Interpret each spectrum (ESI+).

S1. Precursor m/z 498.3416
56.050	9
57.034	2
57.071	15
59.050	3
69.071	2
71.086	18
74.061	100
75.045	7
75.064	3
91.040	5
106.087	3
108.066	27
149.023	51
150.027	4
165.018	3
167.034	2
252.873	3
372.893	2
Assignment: Fragments with one fitting formula: 108.066 C3H10NO3+, 75.045 C3H7O2+, 74.061 C3H8NO+, 71.086 C5H11+, 57.071 C4H9+, 56.050 C3H6N+. It comes off at 40.4 min.

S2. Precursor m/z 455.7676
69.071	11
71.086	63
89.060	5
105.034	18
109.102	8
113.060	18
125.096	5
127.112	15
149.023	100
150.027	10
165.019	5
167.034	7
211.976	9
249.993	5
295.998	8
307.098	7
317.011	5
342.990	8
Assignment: Fragments with one fitting formula: 71.086 C5H11+, 69.071 C5H9+. It comes off at 40.5 min.

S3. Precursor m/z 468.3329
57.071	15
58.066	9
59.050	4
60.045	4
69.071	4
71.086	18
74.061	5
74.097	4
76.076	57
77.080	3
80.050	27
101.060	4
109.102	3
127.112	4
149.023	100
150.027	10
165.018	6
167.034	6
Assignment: Fragments with one fitting formula: 80.050 C5H6N+, 76.076 C3H10NO+, 71.086 C5H11+, 58.066 C3H8N+, 57.071 C4H9+. It comes off at 40.5 min.

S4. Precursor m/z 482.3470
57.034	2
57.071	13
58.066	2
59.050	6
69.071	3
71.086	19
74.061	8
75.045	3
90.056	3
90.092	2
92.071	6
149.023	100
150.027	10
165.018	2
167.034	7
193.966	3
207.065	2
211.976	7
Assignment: Fragments with one fitting formula: 92.071 C3H10NO2+, 74.061 C3H8NO+, 71.086 C5H11+, 59.050 C3H7O+, 57.071 C4H9+. It comes off at 40.5 min.

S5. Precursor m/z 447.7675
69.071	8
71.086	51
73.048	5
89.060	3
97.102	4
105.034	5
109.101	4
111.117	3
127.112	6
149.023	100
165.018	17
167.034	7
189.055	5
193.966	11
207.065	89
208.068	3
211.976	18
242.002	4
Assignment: Fragments with one fitting formula: 71.086 C5H11+, 69.071 C5H9+. It comes off at 40.5 min.

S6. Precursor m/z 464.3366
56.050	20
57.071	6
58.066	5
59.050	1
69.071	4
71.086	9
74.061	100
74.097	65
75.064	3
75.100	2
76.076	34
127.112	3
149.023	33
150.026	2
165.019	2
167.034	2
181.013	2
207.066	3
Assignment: Candidate ion formulas, none certain: C27H46NO5+ 0.61. Under C27H46NO5+: main product ions: 76.076 C3H10NO+, 74.097 C4H12N+, 74.061 C3H8NO+, 71.086 C5H11+, 58.066 C3H8N+, 57.071 C4H9+, 56.050 C3H6N+. It comes off at 40.5 min.

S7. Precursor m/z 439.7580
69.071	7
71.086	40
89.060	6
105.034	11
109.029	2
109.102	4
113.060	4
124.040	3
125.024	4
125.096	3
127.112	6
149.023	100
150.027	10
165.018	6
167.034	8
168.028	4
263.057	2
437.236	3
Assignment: Fragments with one fitting formula: 89.060 C4H9O2+, 71.086 C5H11+, 69.071 C5H9+. It comes off at 40.5 min.

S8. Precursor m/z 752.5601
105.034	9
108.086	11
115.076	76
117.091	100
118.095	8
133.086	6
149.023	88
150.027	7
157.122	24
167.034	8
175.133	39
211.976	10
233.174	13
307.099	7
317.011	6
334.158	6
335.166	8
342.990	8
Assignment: Candidate ion formulas, none certain: C43H79NO7P+ 0.42. It comes off at 40.4 min.

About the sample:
Source: Theonella swinhoei
Mass spectrometer: Q Exactive
Strain: yellow chemotype
Dataset: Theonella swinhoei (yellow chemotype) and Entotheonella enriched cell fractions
